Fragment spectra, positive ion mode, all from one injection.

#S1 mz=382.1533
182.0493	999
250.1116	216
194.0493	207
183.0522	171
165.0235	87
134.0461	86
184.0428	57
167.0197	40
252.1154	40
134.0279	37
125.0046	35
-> Losses from the precursor: C5H8O4 to 250.1116. [M+H]+ of C16H23N5O4S, probably CSc1nc(NCC=C(C)C)c2ncn(C3OC(CO)C(O)C3O)c2n1. Class: Purine nucleosides. Estimated probability 0.71. Elutes at 4.8 min.
Candidates for C16H23N5O4S [M+H]+, with the chance of each: CSc1nc(NCC=C(C)C)c2ncn(C3OC(CO)C(O)C3O)c2n1, p=0.71; something else, p=0.29

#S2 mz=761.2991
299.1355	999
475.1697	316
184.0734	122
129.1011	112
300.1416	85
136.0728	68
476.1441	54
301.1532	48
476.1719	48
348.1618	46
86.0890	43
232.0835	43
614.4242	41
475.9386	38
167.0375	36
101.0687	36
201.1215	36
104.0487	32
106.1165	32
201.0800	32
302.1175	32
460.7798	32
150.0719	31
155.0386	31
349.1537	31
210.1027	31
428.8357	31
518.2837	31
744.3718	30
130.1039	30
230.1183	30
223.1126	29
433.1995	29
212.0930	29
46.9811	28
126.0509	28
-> Ion formula probably C39H45N4O12+. A better scan would help confirm this. Estimated probability 0.71. Elutes at 5.8 min.
Candidates for C39H44N4O12 [M+H]+, with the chance of each: Bilirubin glucuronide, C=CC1=C(C)C(=Cc2[nH]c(Cc3[nH]c(C=C4NC(=O)C(C)=C4C=C)c(C)c3CCC(=O)O)c(CCC(=O)OC3OC(C(=O)O)C(O)C(O)C3O)c2C)NC1=O, p=0.23; mono(glucosyluronic acid)bilirubin, C=CC1=C(C)C(=Cc2[nH]c(Cc3[nH]c(C=C4NC(=O)C(C)=C4C=C)c(C)c3CCC(=O)OC3OC(C(=O)O)C(O)C(O)C3O)c(CCC(=O)O)c2C)NC1=O, p=0.10; C=CC1=C(C)C(=Cc2[nH]c(Cc3[nH]c(C=C4NC(=O)C(C)=C4C=C)c(C)c3CCC(=O)O)c(CCC(=O)OC3C(O)OC(C(=O)O)C(O)C3O)c2C)NC1=O, p=0.05; something else, p=0.62

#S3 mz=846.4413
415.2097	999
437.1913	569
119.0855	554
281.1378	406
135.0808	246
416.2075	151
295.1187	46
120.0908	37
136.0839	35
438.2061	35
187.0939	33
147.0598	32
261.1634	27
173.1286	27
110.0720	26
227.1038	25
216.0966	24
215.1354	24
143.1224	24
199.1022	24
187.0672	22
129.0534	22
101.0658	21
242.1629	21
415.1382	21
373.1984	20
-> Tentatively Eplerenone, COC(=O)C1CC2=CC(=O)CCC2(C)C23OC2CC2(C)C(CCC24CCC(=O)O4)C13 (C24H30O6, [2M+NH4]+). This ion alone may not settle the call. Estimated probability 0.51. Elutes at 6.0 min.

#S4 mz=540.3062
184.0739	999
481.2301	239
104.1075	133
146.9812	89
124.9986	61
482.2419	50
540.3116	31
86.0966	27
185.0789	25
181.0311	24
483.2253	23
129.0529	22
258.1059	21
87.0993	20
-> Ion formula probably C26H48NNaO7P+. Elutes at 6.1 min.

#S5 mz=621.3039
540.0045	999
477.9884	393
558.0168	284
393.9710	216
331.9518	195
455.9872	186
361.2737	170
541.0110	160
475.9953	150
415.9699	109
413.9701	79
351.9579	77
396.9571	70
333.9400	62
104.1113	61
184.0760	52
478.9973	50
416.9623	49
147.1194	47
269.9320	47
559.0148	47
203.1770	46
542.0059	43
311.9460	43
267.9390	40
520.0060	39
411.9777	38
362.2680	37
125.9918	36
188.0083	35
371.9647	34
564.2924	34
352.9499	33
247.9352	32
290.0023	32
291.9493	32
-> Ion formula probably C29H50O12P+. A better scan would help confirm this. Some main peaks are unassigned, so the spectrum may be mixed. Elutes at 6.1 min.

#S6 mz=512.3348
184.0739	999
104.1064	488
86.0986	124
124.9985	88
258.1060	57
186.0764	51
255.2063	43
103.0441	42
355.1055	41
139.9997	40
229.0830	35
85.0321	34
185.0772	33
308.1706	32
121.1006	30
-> Composition C24H51NO8P+; not identified further. A better scan would help confirm this. Elutes at 6.2 min.

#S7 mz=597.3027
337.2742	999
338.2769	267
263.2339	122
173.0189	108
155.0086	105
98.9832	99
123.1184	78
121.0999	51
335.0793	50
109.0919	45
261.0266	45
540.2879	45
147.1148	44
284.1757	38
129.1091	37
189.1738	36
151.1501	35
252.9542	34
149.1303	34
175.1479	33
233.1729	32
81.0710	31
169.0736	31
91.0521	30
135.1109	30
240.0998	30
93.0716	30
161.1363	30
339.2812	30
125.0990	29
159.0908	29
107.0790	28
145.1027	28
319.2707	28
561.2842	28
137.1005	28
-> A weak lead: LPI 18:2, C27H49O12P, [M+H]+. A better scan would help confirm this. Estimated probability 0.61. Elutes at 6.2 min.

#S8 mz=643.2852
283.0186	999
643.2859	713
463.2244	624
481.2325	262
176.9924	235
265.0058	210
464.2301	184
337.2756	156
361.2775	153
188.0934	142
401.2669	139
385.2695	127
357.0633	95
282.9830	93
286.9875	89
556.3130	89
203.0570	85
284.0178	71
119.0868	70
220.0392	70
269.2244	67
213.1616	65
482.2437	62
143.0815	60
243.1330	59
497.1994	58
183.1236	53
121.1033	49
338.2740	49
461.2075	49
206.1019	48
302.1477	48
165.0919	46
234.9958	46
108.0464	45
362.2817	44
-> Losses from the precursor: C6H10O5 to 481.2325. Assigned ions: 461.2075 C23H35NaO6P+, 283.0186 C6H13NaO9P+, 176.9924 C3H7NaO5P+. A weak lead: LPI 20:4, C29H49O12P, [M+Na]+. Estimated probability 0.54. Elutes at 6.2 min.

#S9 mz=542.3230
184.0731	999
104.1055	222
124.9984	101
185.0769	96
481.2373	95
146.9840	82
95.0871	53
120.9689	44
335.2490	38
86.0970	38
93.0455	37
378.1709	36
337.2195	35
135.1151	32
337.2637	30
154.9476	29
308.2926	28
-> Likely the lipid LPC 20:5 (C28H48NO7P, [M+H]+). Estimated probability 0.80. Elutes at 6.2 min.

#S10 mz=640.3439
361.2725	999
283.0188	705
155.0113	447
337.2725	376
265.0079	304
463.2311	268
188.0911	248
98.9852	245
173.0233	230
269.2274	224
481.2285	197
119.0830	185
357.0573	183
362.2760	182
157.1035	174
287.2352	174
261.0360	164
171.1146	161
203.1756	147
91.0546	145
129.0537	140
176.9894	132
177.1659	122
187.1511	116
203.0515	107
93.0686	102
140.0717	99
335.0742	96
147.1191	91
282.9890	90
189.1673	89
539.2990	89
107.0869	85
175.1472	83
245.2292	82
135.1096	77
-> C29H55NO12P+; most likely C29H54NO12P as [M+H]+. No structure assigned. Class: Glycerophospholipids. A better scan would help confirm this. Estimated probability 0.72. Elutes at 6.2 min.
Candidates for C29H54NO12P [M+H]+, with the chance of each: Hexosyl LPE 18:2, CCCCCC=CCC=CCCCCCCCC(=O)OC(CO)COP(=O)(O)OCCNC1OC(CO)C(O)C(O)C1O, p=0.17; CCCCCC=CCC=CCCCCCCCC(=O)OCC(O)COP(=O)(O)OCCNCC1(O)OCC(O)C(O)C1O, p=0.13; CCCCCC=CCC=CCCCCCCCC(=O)OC(CO)COP(=O)(O)OCCNCC1(O)OCC(O)C(O)C1O, p=0.12; something else, p=0.58

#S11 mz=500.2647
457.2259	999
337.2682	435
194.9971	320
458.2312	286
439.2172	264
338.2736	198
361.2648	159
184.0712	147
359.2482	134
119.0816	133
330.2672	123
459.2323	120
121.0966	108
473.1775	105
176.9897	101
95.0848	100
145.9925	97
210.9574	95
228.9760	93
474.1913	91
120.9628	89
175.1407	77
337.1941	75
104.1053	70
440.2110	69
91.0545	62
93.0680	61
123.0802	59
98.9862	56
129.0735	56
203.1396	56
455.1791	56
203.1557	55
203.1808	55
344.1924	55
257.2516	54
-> Fragments with one fitting formula: 123.0802 C8H11O+, 121.0966 C4H13N2O2+, 95.0848 C7H11+, 91.0545 C7H7+. No confident formula. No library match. Elutes at 6.4 min.

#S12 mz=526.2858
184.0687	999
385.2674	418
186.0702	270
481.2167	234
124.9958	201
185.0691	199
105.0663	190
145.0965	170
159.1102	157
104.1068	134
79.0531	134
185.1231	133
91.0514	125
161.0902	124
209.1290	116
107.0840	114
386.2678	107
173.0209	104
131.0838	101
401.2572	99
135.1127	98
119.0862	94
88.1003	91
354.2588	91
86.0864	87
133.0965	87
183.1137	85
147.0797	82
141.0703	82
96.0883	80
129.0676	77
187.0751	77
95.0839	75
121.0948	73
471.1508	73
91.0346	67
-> Losses from the precursor: C2H8NO4P to 385.2674. Fragments with one fitting formula: 145.0965 C6H13N2O2+, 141.0703 C11H9+, 135.1127 C5H15N2O2+, 133.0965 C5H13N2O2+, 104.1068 C5H14NO+. No confident formula. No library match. Elutes at 6.4 min.

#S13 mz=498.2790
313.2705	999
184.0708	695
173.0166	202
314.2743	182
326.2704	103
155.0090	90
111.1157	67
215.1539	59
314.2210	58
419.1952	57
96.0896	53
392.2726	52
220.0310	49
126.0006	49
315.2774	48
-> Ion formula probably C22H45NO9P+. A better scan would help confirm this. Elutes at 6.5 min.

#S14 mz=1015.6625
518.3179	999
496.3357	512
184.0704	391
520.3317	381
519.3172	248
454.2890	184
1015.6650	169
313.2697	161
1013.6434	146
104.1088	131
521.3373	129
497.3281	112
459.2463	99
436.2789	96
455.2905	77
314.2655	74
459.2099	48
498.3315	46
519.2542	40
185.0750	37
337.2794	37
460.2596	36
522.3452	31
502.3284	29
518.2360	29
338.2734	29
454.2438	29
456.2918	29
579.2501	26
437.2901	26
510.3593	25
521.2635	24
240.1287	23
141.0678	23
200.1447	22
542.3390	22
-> Ion formula probably C48H100N2NaO14P2+. The selected precursor is its M+2 isotope peak. Estimated probability 0.67. Elutes at 6.6 min.

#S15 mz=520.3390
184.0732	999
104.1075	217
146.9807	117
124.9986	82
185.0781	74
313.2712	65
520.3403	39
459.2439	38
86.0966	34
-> A weak lead: LPC 18:2, C26H50NO7P, [M+H]+. Estimated probability 0.54. Elutes at 6.6 min.

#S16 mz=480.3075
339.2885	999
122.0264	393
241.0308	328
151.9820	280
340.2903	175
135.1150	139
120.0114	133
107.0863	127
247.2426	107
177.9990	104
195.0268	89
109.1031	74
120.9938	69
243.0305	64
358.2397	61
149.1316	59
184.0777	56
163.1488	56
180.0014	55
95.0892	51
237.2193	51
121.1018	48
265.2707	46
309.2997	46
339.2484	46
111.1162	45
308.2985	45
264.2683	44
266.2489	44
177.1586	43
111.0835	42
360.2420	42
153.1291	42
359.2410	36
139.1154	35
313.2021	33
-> Losses from the precursor: C2H8NO4P to 339.2885. Composition C23H47NO7P+; not identified further. A better scan would help confirm this. Elutes at 6.7 min.

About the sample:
Organism or sample type: Mus musculus
Acquired on: maXis
Extract: methanol-water (7:3)
Background: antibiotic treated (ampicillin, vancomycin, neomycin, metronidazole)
Treatment: gavage of Taurocholic acid
Method: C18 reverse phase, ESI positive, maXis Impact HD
Material: jejunum
Health: healthy
Dataset: Antibiotic Mice All Tissue
